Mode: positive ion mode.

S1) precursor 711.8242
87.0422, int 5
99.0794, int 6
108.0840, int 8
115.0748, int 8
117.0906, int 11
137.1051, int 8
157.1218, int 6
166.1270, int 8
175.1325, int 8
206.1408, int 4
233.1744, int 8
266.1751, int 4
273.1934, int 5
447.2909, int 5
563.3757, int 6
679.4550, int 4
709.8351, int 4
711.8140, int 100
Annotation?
By mass alone: 157.1218 C9H17O2+, 117.0906 C6H13O2+, 115.0748 C6H11O2+. No formula scored well. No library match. Eluted at 9.3 min.

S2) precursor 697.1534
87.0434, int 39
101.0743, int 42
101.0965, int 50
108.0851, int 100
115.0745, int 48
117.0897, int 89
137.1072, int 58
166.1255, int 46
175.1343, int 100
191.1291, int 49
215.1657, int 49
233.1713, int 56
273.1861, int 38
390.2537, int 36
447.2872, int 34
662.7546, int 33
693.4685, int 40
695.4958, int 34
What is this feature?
By mass alone: 137.1072 C8H13N2+, 87.0434 C4H7O2+. No formula scored well. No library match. Eluted at 9.3 min.

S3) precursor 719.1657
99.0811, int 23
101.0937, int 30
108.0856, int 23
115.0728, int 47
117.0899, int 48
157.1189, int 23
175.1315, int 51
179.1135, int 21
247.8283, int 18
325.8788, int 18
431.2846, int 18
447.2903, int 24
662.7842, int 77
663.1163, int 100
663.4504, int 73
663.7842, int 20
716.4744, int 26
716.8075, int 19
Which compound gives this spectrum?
No formula scored well. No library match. Eluted at 9.3 min.

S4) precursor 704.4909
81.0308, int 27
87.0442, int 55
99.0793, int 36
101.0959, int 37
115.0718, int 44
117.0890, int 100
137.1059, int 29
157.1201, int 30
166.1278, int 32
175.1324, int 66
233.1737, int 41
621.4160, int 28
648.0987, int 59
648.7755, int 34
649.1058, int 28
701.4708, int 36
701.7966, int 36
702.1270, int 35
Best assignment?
By mass alone: 101.0959 C6H13O+, 87.0442 C4H7O2+. No formula scored well. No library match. Eluted at 9.3 min.

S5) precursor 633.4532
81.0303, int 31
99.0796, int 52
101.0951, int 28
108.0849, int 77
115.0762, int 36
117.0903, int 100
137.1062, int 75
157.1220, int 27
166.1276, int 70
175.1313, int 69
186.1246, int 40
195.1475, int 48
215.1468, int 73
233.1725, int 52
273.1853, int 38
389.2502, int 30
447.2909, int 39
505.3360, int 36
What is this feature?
By mass alone: 157.1220 C9H17O2+, 137.1062 C8H13N2+. No formula scored well. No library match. Eluted at 9.3 min.

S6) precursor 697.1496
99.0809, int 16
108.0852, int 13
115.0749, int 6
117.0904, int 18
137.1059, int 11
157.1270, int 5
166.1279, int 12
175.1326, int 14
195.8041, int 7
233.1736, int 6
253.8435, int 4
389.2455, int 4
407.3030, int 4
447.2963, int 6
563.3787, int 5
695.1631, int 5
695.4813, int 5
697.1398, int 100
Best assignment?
By mass alone: 115.0749 C6H11O2+. No formula scored well. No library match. Eluted at 9.3 min.

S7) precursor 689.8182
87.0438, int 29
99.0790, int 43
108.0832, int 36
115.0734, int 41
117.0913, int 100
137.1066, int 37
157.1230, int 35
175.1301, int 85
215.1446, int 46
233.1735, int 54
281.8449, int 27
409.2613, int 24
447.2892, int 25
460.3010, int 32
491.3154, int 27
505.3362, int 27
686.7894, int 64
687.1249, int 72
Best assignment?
By mass alone: 137.1066 C8H13N2+, 117.0913 C6H13O2+, 87.0438 C4H7O2+. No formula scored well. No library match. Eluted at 9.3 min.

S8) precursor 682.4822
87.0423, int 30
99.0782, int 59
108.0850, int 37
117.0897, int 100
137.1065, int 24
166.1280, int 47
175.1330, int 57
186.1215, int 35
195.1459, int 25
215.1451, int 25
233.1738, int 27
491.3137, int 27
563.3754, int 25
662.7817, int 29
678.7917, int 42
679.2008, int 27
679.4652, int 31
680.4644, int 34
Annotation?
By mass alone: 137.1065 C8H13N2+. No formula scored well. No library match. Eluted at 9.3 min.

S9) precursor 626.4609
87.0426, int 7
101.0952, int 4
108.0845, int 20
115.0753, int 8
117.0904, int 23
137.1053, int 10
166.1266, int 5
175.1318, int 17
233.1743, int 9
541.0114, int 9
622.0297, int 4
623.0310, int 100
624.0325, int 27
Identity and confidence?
By mass alone: 117.0904 C6H13O2+, 115.0753 C6H11O2+. No formula scored well. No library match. Eluted at 9.4 min.

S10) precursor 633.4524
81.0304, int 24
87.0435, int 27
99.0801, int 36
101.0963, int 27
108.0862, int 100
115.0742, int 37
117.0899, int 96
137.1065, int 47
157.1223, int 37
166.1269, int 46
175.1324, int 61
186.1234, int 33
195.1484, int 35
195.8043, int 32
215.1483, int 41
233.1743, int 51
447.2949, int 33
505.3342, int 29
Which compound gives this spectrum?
By mass alone: 157.1223 C9H17O2+, 137.1065 C8H13N2+, 101.0963 C6H13O+, 99.0801 C6H11O+, 87.0435 C4H7O2+. No formula scored well. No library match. Eluted at 9.4 min.

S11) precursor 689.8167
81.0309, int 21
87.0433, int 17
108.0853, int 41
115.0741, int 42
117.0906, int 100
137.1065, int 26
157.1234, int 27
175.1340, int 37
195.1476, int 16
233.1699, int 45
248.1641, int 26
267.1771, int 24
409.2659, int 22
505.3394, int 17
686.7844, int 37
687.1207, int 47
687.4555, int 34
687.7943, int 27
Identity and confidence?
By mass alone: 137.1065 C8H13N2+, 117.0906 C6H13O2+, 87.0433 C4H7O2+. No formula scored well. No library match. Eluted at 9.4 min.

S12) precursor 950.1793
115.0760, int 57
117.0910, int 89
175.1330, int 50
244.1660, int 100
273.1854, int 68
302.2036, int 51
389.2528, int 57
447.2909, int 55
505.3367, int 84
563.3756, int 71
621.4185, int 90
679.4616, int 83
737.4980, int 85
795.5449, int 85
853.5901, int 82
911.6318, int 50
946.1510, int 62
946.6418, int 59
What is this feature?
By mass alone: 117.0910 C6H13O2+. No formula scored well. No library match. Eluted at 9.4 min.

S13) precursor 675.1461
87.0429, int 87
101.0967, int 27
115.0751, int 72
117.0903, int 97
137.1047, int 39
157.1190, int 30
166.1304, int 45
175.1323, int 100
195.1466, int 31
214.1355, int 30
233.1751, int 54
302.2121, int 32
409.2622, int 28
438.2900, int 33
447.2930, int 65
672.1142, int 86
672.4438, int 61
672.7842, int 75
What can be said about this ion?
Ion formula probably C36H28NaO12+. This scan alone may not settle the call. Some main peaks are unassigned, so the spectrum may be mixed. Eluted at 9.4 min.

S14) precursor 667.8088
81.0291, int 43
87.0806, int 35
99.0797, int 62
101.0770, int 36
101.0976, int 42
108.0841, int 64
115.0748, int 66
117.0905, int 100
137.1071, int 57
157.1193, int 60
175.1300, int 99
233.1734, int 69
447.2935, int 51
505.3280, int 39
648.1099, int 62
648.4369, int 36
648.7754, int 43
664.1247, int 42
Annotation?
By mass alone: 137.1071 C8H13N2+, 117.0905 C6H13O2+, 115.0748 C6H11O2+, 87.0806 C5H11O+. No formula scored well. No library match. Eluted at 9.4 min.

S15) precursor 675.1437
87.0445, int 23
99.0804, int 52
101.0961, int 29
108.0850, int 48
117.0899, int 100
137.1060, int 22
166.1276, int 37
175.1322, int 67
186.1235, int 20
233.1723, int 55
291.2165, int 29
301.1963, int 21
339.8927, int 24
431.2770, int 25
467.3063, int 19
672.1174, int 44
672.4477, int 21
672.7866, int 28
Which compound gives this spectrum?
Ion formula probably C36H28NaO12+. This scan alone may not settle the call. Some main peaks are unassigned, so the spectrum may be mixed. Eluted at 9.4 min.

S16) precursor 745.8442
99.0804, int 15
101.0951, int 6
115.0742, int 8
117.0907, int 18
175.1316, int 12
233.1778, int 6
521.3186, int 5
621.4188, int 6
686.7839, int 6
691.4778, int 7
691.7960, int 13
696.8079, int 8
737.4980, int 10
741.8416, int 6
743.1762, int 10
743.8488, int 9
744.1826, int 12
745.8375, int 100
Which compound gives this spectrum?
By mass alone: 117.0907 C6H13O2+, 99.0804 C6H11O+. No formula scored well. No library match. Eluted at 9.4 min.

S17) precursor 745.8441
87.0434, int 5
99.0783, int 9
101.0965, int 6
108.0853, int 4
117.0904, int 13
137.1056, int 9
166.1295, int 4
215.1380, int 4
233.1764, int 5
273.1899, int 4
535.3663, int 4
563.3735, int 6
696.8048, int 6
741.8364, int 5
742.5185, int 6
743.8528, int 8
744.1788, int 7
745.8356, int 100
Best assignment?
By mass alone: 117.0904 C6H13O2+, 101.0965 C6H13O+, 87.0434 C4H7O2+. No formula scored well. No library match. Eluted at 9.4 min.

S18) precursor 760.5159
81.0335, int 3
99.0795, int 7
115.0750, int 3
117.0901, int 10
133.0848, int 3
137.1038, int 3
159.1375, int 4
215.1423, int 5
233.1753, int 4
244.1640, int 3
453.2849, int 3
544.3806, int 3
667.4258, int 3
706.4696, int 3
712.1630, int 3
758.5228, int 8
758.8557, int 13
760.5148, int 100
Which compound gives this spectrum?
By mass alone: 159.1375 C9H19O2+, 115.0750 C6H11O2+, 81.0335 C5H5O+. No formula scored well. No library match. Eluted at 9.4 min.

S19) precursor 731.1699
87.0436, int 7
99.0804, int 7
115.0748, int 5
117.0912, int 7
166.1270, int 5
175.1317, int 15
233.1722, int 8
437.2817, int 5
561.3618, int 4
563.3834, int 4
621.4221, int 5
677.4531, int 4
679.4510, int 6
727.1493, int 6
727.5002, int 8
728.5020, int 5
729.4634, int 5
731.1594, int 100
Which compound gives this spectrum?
By mass alone: 117.0912 C6H13O2+, 115.0748 C6H11O2+, 99.0804 C6H11O+, 87.0436 C4H7O2+. No formula scored well. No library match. Eluted at 9.5 min.

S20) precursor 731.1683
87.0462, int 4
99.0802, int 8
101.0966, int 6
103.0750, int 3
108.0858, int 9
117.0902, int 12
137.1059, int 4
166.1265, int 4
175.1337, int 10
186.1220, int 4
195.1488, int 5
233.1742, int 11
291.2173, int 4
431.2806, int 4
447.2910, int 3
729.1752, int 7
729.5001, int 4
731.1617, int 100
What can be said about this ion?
By mass alone: 103.0750 C5H11O2+, 99.0802 C6H11O+. No formula scored well. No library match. Eluted at 9.5 min.

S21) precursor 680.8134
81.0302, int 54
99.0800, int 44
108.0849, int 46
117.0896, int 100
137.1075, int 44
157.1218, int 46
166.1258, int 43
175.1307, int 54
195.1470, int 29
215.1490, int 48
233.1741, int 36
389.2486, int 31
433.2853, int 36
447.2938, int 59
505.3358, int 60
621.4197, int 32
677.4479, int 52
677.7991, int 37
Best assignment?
By mass alone: 157.1218 C9H17O2+, 137.1075 C8H13N2+, 99.0800 C6H11O+. No formula scored well. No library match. Eluted at 9.5 min.

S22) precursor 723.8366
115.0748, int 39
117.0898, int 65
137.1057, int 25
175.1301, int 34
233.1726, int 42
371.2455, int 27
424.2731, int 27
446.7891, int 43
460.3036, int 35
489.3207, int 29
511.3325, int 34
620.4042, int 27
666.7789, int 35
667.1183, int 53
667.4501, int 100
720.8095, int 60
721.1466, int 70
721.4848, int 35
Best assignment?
By mass alone: 115.0748 C6H11O2+. No formula scored well. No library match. Eluted at 9.5 min.

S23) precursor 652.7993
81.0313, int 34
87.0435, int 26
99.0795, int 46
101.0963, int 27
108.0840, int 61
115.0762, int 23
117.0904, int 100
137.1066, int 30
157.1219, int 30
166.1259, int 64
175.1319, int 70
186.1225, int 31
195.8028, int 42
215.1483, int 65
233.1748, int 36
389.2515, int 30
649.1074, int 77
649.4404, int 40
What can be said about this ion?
By mass alone: 157.1219 C9H17O2+, 137.1066 C8H13N2+, 117.0904 C6H13O2+, 101.0963 C6H13O+, 87.0435 C4H7O2+. No formula scored well. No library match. Eluted at 9.5 min.

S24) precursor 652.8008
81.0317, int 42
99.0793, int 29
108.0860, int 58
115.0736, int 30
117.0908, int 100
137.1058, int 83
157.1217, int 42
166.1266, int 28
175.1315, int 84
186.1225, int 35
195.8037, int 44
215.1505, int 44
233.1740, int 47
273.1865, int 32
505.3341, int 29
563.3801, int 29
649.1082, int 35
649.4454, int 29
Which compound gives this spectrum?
By mass alone: 157.1217 C9H17O2+, 117.0908 C6H13O2+. No formula scored well. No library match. Eluted at 9.5 min.

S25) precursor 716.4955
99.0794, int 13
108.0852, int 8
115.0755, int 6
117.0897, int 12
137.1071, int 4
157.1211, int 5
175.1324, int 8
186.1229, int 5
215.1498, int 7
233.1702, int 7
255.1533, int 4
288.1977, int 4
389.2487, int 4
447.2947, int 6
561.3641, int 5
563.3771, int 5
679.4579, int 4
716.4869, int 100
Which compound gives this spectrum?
By mass alone: 137.1071 C8H13N2+, 115.0755 C6H11O2+. No formula scored well. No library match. Eluted at 9.5 min.
